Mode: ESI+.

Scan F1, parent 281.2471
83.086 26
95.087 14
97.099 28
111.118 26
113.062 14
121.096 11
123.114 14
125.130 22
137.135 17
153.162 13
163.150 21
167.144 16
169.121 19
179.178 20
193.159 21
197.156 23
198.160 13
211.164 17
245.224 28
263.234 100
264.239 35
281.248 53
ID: The ion is C18H33O2+. This scan alone may not settle the call. Elutes at 7.4 min.

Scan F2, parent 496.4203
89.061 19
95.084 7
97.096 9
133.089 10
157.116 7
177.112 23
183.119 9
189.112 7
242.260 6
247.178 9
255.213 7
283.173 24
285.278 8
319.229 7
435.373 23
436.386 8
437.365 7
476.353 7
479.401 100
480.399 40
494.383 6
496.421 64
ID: Ion formula probably C26H58NO7+. This scan alone may not settle the call. Elutes at 7.4 min.

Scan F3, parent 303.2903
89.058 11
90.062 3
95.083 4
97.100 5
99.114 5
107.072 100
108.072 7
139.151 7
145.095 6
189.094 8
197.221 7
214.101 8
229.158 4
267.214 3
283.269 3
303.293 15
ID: The ion is C18H39O3+. This scan alone may not settle the call. Elutes at 7.5 min.

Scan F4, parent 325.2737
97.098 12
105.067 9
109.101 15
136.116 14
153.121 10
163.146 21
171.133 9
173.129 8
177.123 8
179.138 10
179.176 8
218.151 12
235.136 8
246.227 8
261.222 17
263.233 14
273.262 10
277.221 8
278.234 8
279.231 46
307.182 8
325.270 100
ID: Ion formula probably C20H37O3+. Elutes at 7.5 min.

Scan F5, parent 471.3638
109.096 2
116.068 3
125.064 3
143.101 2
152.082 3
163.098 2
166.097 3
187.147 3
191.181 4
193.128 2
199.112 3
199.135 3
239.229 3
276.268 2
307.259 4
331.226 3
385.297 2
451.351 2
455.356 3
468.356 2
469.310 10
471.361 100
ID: The ion is C25H52NaO6+. Another ion of the same compound would help confirm this. Elutes at 7.5 min.

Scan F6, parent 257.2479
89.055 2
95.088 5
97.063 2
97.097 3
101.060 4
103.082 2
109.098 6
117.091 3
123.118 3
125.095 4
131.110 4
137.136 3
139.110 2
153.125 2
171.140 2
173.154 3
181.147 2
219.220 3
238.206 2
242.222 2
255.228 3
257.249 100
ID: Ion formula probably C16H33O2+. Elutes at 7.5 min.

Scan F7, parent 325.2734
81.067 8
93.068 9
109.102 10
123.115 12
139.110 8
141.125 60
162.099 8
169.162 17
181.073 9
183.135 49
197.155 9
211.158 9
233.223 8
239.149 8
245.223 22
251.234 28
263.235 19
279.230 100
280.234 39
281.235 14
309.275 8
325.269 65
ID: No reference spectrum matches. No formula scored well. Precursor loses C2H6O to 279.230. Low-mass fragments fit 109.102 C8H13+. Elutes at 7.6 min.

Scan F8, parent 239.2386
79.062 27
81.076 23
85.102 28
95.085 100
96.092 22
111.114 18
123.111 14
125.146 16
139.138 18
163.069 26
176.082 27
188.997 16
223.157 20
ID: The ion is C16H31O+. This scan alone may not settle the call. Elutes at 7.6 min.

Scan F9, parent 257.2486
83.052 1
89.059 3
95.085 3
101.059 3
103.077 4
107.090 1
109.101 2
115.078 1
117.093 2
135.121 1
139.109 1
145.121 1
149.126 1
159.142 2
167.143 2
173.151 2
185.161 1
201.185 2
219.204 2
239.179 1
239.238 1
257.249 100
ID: Ion formula probably C16H33O2+. Elutes at 7.6 min.

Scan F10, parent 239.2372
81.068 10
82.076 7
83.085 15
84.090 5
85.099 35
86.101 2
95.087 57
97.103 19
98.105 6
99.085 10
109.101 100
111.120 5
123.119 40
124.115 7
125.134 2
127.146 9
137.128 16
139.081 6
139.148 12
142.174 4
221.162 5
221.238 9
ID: The ion is C16H31O+. This scan alone may not settle the call. Elutes at 7.6 min.

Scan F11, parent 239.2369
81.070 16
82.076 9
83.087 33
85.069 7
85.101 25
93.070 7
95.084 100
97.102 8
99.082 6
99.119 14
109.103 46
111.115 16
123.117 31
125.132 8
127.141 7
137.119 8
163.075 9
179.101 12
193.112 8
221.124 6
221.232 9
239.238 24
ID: Likely formula C16H32O2 ([M+H-H2O]+, ion C16H31O+). Class: Fatty Acyls. This scan alone may not settle the call. Estimated probability 0.73. Elutes at 7.7 min.
Ranked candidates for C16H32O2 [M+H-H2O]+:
- Palmitic acid, CCCCCCCCCCCCCCCC(=O)O 26%
- 2,3-dimethyltetradecanoic acid, CCCCCCCCCCCC(C)C(C)C(=O)O 6%
- 3,5-dimethyl-tetradecanoic acid, CCCCCCCCCC(C)CC(C)CC(=O)O 3%
- something else 65%
Peak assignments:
- 81.070 C6H9+
- 85.101 C6H13+
- 93.070 C7H9+
- 95.084 C7H11+
- 123.117 C9H15+
- 125.132 C9H17+
- 239.238 C16H31O+ precursor

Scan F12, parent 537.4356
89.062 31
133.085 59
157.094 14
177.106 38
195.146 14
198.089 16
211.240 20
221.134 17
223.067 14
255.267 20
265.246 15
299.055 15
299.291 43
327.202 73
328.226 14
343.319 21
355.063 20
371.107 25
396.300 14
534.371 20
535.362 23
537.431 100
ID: Ion formula probably C29H61O8+. Elutes at 7.7 min.

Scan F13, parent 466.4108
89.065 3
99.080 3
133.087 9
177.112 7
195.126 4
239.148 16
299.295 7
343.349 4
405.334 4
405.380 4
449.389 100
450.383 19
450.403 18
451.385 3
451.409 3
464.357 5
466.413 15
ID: Ion formula probably C25H56NO6+. Another ion of the same compound would help confirm this. Elutes at 7.7 min.

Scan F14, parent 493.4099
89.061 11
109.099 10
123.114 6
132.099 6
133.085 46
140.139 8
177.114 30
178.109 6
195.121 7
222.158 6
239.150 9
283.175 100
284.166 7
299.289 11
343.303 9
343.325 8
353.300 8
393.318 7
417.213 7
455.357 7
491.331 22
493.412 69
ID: Ion formula probably C27H57O7+. Estimated probability 0.63. Elutes at 7.7 min.
Ranked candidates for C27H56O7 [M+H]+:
- CCCCCCCCCCCCCCCOCCOCCOCCOCCOCCOCCO 20%
- CC(C)CCCC(C)CCCC(C)CCOCCOCCOCCOCCOCCOCCO 8%
- CCCCCCCCOCCOCCOCCOCCOCCOCCOCCCCCCC 5%
- CCCCCCCCCCOCCOCCOCCOCCOCCOCCOCC(C)CC 4%
- CCCCCCCCCCCCOCCOCCOCCOCCOCCOCCOC(C)C 4%
- something else 59%
Peak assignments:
- 195.121 C8H19O5+
- 239.150 C10H23O6+
- 283.175 C12H27O7+
- 393.318 C21H45O6+
- 493.412 C27H57O7+ precursor

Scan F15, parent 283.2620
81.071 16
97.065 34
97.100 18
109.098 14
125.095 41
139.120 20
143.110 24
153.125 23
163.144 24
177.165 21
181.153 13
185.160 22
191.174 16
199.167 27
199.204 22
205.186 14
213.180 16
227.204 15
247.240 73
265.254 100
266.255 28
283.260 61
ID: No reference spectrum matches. Tentative formulas, best first: C18H35O2+, score 0.90. The first would be C18H34O2 as [M+H]+. Assuming C18H35O2+: main product ions: 265.254 C18H33O+, 247.240 C18H31+, 199.204 C13H27O+, 125.095 C8H13O+, 97.065 C6H9O+. Precursor loses 2 H2O to 247.240. Elutes at 7.7 min.

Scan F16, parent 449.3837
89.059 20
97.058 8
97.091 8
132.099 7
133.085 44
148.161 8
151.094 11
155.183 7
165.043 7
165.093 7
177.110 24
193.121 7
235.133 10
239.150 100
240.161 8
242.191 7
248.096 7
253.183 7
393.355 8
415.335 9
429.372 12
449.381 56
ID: Likely formula C25H52O6 ([M+H]+, ion C25H53O6+). This scan alone may not settle the call. Estimated probability 0.77. Elutes at 7.7 min.
Ranked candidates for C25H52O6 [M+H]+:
- CCCCCCCCCCCCCCCOCCOCCOCCOCCOCCO 31%
- CCCCCCCCOCCOCCOCCOCCOCCOCCCCCCC 9%
- CCCCCCCCCCOCCOCCOCCOCCOCCOCCCCC 6%
- CCCCCCCCCCOCCOCCOCCOCCOCCOCC(C)CC 4%
- something else 50%
Peak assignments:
- 193.121 C12H17O2+
- 239.150 C10H23O6+
- 449.381 C25H53O6+ precursor

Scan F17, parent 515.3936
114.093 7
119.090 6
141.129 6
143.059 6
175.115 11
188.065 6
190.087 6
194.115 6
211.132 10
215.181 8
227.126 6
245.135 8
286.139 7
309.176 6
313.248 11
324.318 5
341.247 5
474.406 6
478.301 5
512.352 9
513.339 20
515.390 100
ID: Ion formula probably C27H56NaO7+. Another ion of the same compound would help confirm this. Elutes at 7.7 min.

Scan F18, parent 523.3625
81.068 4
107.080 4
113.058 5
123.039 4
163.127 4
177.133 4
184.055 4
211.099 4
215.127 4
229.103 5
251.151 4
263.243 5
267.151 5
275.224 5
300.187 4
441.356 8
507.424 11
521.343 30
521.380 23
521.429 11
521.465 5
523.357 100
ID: The ion is C28H52NaO7+. This scan alone may not settle the call. Elutes at 7.8 min.

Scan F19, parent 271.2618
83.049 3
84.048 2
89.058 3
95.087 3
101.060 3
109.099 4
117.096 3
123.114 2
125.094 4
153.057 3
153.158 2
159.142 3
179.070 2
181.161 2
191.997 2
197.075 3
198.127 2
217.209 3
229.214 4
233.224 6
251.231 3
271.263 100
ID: Ion formula probably C17H35O2+. Elutes at 7.8 min.

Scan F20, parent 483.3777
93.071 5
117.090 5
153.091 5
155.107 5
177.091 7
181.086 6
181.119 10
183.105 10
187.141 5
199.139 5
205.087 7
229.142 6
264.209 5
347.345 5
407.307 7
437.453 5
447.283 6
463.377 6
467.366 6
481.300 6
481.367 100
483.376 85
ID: Ion formula probably C30H52NaO3+. This scan alone may not settle the call. Elutes at 7.9 min.

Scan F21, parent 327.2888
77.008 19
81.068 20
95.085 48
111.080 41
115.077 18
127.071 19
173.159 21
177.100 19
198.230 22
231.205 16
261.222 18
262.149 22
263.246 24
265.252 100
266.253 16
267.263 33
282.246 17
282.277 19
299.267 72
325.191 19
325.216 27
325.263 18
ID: Ion formula probably C20H39O3+. Much of the strong signal is not assigned to this ion. Elutes at 7.9 min.

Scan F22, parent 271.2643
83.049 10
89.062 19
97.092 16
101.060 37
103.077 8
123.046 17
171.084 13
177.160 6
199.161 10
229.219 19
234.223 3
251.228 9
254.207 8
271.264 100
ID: The ion is C17H35O2+. This scan alone may not settle the call. Elutes at 7.9 min.

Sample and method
Organism or sample type: Homo sapiens
Instrument: maXis
Preparation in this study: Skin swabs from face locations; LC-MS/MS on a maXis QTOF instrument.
Time: day 1, 8 hours after first use
Treatment: Colgate facial cleanser
Material: facial skin swab
Study: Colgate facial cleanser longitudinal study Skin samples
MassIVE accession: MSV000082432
